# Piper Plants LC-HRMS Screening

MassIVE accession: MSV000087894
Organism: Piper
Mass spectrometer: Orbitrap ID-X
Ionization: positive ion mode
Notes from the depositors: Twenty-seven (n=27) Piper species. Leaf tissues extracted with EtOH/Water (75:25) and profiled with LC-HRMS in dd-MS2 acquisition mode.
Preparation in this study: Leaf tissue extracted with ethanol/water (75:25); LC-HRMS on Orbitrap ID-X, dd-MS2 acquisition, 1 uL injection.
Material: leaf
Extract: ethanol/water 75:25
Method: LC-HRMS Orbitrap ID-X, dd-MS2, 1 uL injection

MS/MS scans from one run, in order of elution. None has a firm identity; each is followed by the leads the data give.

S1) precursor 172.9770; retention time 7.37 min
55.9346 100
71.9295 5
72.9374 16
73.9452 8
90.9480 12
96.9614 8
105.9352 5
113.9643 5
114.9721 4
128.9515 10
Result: Likely inorganic or metal-containing ion.

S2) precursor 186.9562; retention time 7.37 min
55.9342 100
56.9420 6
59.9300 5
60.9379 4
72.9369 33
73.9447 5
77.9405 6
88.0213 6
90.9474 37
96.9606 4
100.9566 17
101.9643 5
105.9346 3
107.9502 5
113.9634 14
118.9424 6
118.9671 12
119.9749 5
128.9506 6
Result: Likely inorganic or metal-containing ion.

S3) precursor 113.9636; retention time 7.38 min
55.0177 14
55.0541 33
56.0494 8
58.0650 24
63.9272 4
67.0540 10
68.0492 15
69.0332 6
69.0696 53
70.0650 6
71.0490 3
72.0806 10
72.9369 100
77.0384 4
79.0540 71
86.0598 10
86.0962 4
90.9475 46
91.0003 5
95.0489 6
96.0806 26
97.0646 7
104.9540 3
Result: Probably not a sample metabolite as such: iron adduct ion, FeC2H4NO+. A better scan would help confirm this.

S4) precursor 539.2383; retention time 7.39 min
72.0803 5 C4H10N+
98.0596 100 C5H8NO+
145.0645 4 C10H9O+
152.0701 5 C8H10NO2+
165.0542 5 C9H9O3+
173.0594 7 C11H9O2+
263.0700 5 C17H11O3+
288.1232 12 C16H18NO4+
293.0807 7 C18H13O4+
295.0963 5 C18H15O4+
325.1065 12 C19H17O5+
408.1448 5 C23H22NO6+
440.1702 6 C24H26NO7+ loss of C5H9NO
468.1649 43 C25H26NO8+ loss of C4H9N
Result: Ion C29H35N2O8+, likely [M+H]+ of C29H34N2O8; structure open.

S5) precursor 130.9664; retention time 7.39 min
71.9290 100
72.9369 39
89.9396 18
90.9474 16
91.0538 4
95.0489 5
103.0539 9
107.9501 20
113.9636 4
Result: Likely inorganic or metal-containing ion.

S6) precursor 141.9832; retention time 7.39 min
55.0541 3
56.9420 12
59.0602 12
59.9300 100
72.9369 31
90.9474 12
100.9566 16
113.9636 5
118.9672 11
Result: Likely inorganic or metal-containing ion.

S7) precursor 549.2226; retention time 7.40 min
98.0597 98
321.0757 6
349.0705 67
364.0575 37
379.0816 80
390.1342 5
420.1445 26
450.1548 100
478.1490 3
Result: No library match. Candidate ion formulas, none certain: C30H33N2O8+ 0.32. Small ions: 98.0597 C5H8NO+.

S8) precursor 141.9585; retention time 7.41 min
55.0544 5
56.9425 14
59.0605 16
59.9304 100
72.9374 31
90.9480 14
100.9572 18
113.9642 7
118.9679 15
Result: Likely inorganic or metal-containing ion.

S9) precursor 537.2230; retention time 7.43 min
98.0599 100 C5H8NO+
152.0706 23 C8H10NO2+
242.1178 5 C15H16NO2+
286.1081 4
292.0734 10
293.0813 19 C18H13O4+
295.0968 4 C18H15O4+
337.0705 19 C19H13O6+
339.0865 7 C19H15O6+
352.0577 10
367.0810 29 C20H15O7+
438.1547 15 C24H24NO7+ loss of C5H9NO
466.1494 7 C25H24NO8+ loss of C4H9N
Result: Best ion formula, uncertain: C29H33N2O8+.

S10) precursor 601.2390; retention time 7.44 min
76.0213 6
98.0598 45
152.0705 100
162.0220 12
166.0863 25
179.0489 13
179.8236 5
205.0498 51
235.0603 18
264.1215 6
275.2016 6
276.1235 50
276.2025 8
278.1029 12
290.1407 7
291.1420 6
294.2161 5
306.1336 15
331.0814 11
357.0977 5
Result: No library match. Formula: undetermined. Small ions: 166.0863 C9H12NO2+, 152.0705 C8H10NO2+, 98.0598 C5H8NO+.

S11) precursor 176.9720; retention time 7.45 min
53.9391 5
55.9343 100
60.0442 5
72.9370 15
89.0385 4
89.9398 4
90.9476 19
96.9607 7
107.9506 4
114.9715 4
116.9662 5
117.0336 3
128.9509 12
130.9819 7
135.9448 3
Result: Likely inorganic or metal-containing ion.

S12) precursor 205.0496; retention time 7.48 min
55.0178 7 C3H3O+
55.0540 4
55.9342 84
72.9370 13
73.9449 4
90.9475 20
91.0540 40 C7H7+
93.0700 5
96.9608 12
107.9504 4
113.9634 10
114.9716 9
118.9430 4
119.0492 28 C8H7O+ loss of C3H2O3
128.9508 31
131.9743 8
135.9454 4
147.0440 17 C9H7O2+ loss of C2H2O2
161.0234 8 C9H5O3+ loss of C2H4O
161.0374 4
162.0312 100 C9H6O3+•
175.0388 5 C10H7O3+ loss of CH2O
190.0260 30 C10H6O4+•
194.8681 4
Result: Best ion formula, uncertain: C11H9O4+. May be an in-source fragment.

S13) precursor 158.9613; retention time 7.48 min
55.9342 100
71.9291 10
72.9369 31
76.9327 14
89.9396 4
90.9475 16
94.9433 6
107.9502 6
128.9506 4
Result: Likely inorganic or metal-containing ion.

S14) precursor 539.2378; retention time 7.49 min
72.0805 9 C4H10N+
98.0597 90 C5H8NO+
152.0704 100 C8H10NO2+
165.0540 4 C9H9O3+
173.0604 3
177.0547 9 C10H9O3+
193.0495 4
205.0497 28 C11H9O4+
217.0499 8 C12H9O4+
245.0454 5
264.1230 3
276.1238 27
288.1240 13 C19H16N2O+•
293.0818 3
295.0966 4
316.1189 4
321.0768 4
325.1085 4
341.1025 5 C19H17O6+
351.0886 4
369.0963 6 C20H17O7+
468.1664 17
Result: Best ion formula, uncertain: C29H35N2O8+. A better scan would help confirm this.

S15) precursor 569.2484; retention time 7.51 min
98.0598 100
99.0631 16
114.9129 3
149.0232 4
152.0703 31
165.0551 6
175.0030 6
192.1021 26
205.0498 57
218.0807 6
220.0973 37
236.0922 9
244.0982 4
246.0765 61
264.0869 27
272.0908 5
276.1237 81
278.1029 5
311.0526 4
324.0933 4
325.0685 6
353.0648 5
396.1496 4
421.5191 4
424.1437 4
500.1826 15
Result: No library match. Formula: undetermined. Small ions: 152.0703 C8H10NO2+, 98.0598 C5H8NO+.

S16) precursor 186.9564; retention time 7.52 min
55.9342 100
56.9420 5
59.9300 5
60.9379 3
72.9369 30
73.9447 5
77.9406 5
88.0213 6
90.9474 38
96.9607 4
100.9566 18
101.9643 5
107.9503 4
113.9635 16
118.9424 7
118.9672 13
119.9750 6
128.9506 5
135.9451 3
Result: Likely inorganic or metal-containing ion.

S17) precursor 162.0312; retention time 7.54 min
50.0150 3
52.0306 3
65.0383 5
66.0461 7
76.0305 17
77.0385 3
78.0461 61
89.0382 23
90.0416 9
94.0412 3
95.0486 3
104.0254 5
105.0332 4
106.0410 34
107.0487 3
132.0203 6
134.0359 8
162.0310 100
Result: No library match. Formula: undetermined. Mass differences fit CO to 134.0359, CH2O to 132.0203, C3H2O3 to 76.0305. Small ions: 89.0382 C7H5+, 65.0383 C5H5+.

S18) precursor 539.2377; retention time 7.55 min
72.0806 7 C4H10N+
98.0599 7 C5H8NO+
152.0703 8 C8H10NO2+
165.0545 3
193.0493 26 C10H9O4+
205.0494 82 C11H9O4+
206.0527 3
217.0495 9 C12H9O4+
245.0443 6 C13H9O5+
264.1227 29 C14H18NO4+
276.1229 100 C15H18NO4+
277.1266 8
298.1047 4
369.0952 3
Result: Ion C29H35N2O8+, likely [M+H]+ of C29H34N2O8; structure open. A better scan would help confirm this.

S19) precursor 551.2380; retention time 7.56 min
98.0600 9 C5H8NO+
110.0237 3
152.0706 100 C8H10NO2+
190.0262 10
191.0297 7 C5H7N2O6+
192.0314 3
205.0498 51 C11H9O4+
206.0532 43
207.0551 23 C13H7N2O+
276.1236 41
277.1269 52 C12H21O7+
278.1294 39 C19H18O2+•
315.0869 4 C17H15O6+
Result: Best ion formula, uncertain: C30H35N2O8+. Another ion of the same compound would help confirm this.
